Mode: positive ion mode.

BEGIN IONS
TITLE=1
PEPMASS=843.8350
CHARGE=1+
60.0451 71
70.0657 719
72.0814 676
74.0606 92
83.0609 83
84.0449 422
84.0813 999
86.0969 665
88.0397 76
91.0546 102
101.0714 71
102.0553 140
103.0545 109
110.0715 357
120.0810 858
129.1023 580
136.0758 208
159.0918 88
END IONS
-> By mass alone: 159.0918 C10H11N2+, 120.0810 C8H10N+, 110.0715 C5H8N3+, 103.0545 C8H7+, 102.0553 C4H8NO2+, 101.0714 C4H9N2O+, 91.0546 C7H7+, 88.0397 C3H6NO2+, 86.0969 C5H12N+, 84.0813 C5H10N+, 84.0449 C4H6NO+, 83.0609 C4H7N2+, 74.0606 C3H8NO+, 72.0814 C4H10N+, 70.0657 C4H8N+, 60.0451 C2H6NO+. Possible markers: 120.0810 (phenylalanine immonium), 110.0715 (histidine immonium), 86.0969 (leucine or isoleucine immonium). RT 146 s.

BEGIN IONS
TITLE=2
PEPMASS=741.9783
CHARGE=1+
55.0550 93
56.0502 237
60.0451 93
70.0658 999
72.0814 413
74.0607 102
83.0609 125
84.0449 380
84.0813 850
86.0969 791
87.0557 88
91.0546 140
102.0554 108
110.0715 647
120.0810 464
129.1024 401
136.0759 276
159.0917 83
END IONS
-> By mass alone: 159.0917 C10H11N2+, 120.0810 C8H10N+, 110.0715 C5H8N3+, 102.0554 C4H8NO2+, 91.0546 C7H7+, 87.0557 C3H7N2O+, 86.0969 C5H12N+, 84.0813 C5H10N+, 84.0449 C4H6NO+, 83.0609 C4H7N2+, 74.0607 C3H8NO+, 72.0814 C4H10N+, 70.0658 C4H8N+, 60.0451 C2H6NO+, 56.0502 C3H6N+, 55.0550 C4H7+. Possible markers: 120.0810 (phenylalanine immonium), 110.0715 (histidine immonium), 86.0969 (leucine or isoleucine immonium). RT 145 s.

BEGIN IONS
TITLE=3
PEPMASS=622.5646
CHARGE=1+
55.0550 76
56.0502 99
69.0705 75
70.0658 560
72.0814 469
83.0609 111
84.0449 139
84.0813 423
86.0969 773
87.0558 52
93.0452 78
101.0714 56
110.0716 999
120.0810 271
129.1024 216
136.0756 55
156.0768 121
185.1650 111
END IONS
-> By mass alone: 156.0768 C6H10N3O2+, 129.1024 C6H13N2O+, 120.0810 C8H10N+, 110.0716 C5H8N3+, 101.0714 C4H9N2O+, 93.0452 C5H5N2+, 87.0558 C3H7N2O+, 86.0969 C5H12N+, 84.0813 C5H10N+, 84.0449 C4H6NO+, 83.0609 C4H7N2+, 72.0814 C4H10N+, 70.0658 C4H8N+, 69.0705 C5H9+, 56.0502 C3H6N+, 55.0550 C4H7+. Possible markers: 120.0810 (phenylalanine immonium), 110.0716 (histidine immonium), 86.0969 (leucine or isoleucine immonium). Candidate ion formulas, none certain: C41H72N3O+ (score 0.44, explains 91%). RT 148 s.

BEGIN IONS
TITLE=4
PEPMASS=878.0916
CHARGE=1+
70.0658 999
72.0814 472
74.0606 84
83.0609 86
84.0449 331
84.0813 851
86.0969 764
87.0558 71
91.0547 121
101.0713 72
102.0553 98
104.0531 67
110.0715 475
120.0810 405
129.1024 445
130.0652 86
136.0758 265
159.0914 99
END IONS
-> By mass alone: 159.0914 C10H11N2+, 130.0652 C9H8N+, 120.0810 C8H10N+, 110.0715 C5H8N3+, 102.0553 C4H8NO2+, 101.0713 C4H9N2O+, 91.0547 C7H7+, 87.0558 C3H7N2O+, 86.0969 C5H12N+, 84.0813 C5H10N+, 84.0449 C4H6NO+, 83.0609 C4H7N2+, 74.0606 C3H8NO+, 72.0814 C4H10N+, 70.0658 C4H8N+. Possible markers: 120.0810 (phenylalanine immonium), 110.0715 (histidine immonium), 86.0969 (leucine or isoleucine immonium). RT 147 s.

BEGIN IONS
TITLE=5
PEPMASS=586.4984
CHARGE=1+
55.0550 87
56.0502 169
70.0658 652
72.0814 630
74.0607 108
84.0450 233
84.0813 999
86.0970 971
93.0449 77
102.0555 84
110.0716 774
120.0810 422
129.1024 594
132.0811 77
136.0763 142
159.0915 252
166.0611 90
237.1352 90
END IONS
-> By mass alone: 159.0915 C10H11N2+, 136.0763 C8H10NO+, 132.0811 C9H10N+, 129.1024 C6H13N2O+, 120.0810 C8H10N+, 110.0716 C5H8N3+, 102.0555 C4H8NO2+, 93.0449 C5H5N2+, 86.0970 C5H12N+, 84.0813 C5H10N+, 84.0450 C4H6NO+, 74.0607 C3H8NO+, 72.0814 C4H10N+, 70.0658 C4H8N+, 56.0502 C3H6N+, 55.0550 C4H7+. Possible markers: 159.0915 (tryptophan immonium), 120.0810 (phenylalanine immonium), 110.0716 (histidine immonium). RT 148 s.

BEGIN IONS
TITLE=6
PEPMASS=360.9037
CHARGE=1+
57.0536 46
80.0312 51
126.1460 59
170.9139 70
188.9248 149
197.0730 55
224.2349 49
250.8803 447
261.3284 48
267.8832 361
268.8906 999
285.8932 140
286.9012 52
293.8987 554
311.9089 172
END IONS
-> Reads as inorganic or metal-containing ion. Confidence 0.80. RT 81 s.

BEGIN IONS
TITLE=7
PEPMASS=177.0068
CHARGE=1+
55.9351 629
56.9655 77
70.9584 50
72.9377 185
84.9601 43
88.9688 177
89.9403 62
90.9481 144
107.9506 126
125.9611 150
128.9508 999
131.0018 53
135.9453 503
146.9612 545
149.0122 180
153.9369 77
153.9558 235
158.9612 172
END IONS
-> Probably not a sample metabolite as such: iron adduct ion, FeC2H9N4O2+. Confidence 0.91. RT 99 s.

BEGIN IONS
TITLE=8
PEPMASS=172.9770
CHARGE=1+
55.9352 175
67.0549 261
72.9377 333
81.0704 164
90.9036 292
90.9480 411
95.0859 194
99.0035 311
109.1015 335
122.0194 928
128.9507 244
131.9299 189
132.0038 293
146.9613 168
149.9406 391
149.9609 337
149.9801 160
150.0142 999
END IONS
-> Reads as inorganic or metal-containing ion. Confidence 0.80. RT 51 s.

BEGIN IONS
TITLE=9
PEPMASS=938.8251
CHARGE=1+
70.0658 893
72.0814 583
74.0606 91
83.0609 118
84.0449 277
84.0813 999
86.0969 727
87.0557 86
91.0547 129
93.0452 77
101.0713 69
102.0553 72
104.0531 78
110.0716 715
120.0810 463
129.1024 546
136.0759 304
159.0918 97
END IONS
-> By mass alone: 159.0918 C10H11N2+, 120.0810 C8H10N+, 110.0716 C5H8N3+, 102.0553 C4H8NO2+, 101.0713 C4H9N2O+, 93.0452 C5H5N2+, 91.0547 C7H7+, 87.0557 C3H7N2O+, 86.0969 C5H12N+, 84.0813 C5H10N+, 84.0449 C4H6NO+, 83.0609 C4H7N2+, 74.0606 C3H8NO+, 72.0814 C4H10N+, 70.0658 C4H8N+. Possible markers: 120.0810 (phenylalanine immonium), 110.0716 (histidine immonium), 86.0969 (leucine or isoleucine immonium). RT 149 s.

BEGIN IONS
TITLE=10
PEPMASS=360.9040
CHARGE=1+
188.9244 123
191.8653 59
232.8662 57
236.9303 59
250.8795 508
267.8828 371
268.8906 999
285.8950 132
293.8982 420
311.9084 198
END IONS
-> Reads as inorganic or metal-containing ion. Confidence 0.80. RT 113 s.

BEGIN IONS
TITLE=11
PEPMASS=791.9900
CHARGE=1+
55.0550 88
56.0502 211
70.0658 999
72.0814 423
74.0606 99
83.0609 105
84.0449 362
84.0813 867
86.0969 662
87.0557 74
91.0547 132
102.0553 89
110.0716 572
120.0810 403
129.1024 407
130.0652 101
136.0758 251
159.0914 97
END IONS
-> By mass alone: 159.0914 C10H11N2+, 130.0652 C9H8N+, 120.0810 C8H10N+, 110.0716 C5H8N3+, 102.0553 C4H8NO2+, 91.0547 C7H7+, 87.0557 C3H7N2O+, 86.0969 C5H12N+, 84.0813 C5H10N+, 84.0449 C4H6NO+, 83.0609 C4H7N2+, 74.0606 C3H8NO+, 72.0814 C4H10N+, 70.0658 C4H8N+, 56.0502 C3H6N+, 55.0550 C4H7+. Possible markers: 120.0810 (phenylalanine immonium), 110.0716 (histidine immonium), 86.0969 (leucine or isoleucine immonium). RT 147 s.

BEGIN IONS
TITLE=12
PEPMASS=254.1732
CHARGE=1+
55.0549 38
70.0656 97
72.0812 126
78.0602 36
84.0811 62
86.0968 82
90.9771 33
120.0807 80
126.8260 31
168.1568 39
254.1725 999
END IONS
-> By mass alone: 120.0807 C8H10N+, 86.0968 C5H12N+, 84.0811 C5H10N+, 72.0812 C4H10N+, 70.0656 C4H8N+, 55.0549 C4H7+. Possible markers: 120.0807 (phenylalanine immonium), 86.0968 (leucine or isoleucine immonium), 84.0811 (lysine or pipecolate immonium). Candidate ion formulas, none certain: C14H24NO3+ (score 0.25, explains 69%). RT 137 s.

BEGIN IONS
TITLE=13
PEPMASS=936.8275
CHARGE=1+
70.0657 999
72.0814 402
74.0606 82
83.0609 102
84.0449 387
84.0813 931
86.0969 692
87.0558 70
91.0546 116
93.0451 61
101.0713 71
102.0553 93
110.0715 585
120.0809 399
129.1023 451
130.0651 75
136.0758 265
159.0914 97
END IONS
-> By mass alone: 159.0914 C10H11N2+, 130.0651 C9H8N+, 120.0809 C8H10N+, 110.0715 C5H8N3+, 102.0553 C4H8NO2+, 101.0713 C4H9N2O+, 93.0451 C5H5N2+, 91.0546 C7H7+, 87.0558 C3H7N2O+, 86.0969 C5H12N+, 84.0813 C5H10N+, 84.0449 C4H6NO+, 83.0609 C4H7N2+, 74.0606 C3H8NO+, 72.0814 C4H10N+, 70.0657 C4H8N+. Possible markers: 120.0809 (phenylalanine immonium), 110.0715 (histidine immonium), 86.0969 (leucine or isoleucine immonium). RT 147 s.

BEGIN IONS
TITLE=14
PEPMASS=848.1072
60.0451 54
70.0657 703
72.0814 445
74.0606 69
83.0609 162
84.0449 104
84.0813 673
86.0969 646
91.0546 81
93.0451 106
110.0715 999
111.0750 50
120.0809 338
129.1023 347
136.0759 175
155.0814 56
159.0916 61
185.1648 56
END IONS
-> By mass alone: 159.0916 C10H11N2+, 136.0759 C8H10NO+, 120.0809 C8H10N+, 110.0715 C5H8N3+, 93.0451 C5H5N2+, 91.0546 C7H7+, 86.0969 C5H12N+, 84.0813 C5H10N+, 84.0449 C4H6NO+, 83.0609 C4H7N2+, 74.0606 C3H8NO+, 72.0814 C4H10N+, 70.0657 C4H8N+, 60.0451 C2H6NO+. Possible markers: 136.0759 (tyrosine immonium), 120.0809 (phenylalanine immonium), 110.0715 (histidine immonium). RT 147 s.

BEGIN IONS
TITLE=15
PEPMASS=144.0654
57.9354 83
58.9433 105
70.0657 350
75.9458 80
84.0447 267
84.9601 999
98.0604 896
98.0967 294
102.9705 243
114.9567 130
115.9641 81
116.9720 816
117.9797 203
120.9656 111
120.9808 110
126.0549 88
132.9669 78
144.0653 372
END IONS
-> Best ion formula, uncertain: C6H10NO3+. This ion alone may not settle the call. Some main peaks are unassigned, so the spectrum may be mixed. RT 28 s.

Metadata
Acquired on: Q Exactive Plus
Run type: blank
Method: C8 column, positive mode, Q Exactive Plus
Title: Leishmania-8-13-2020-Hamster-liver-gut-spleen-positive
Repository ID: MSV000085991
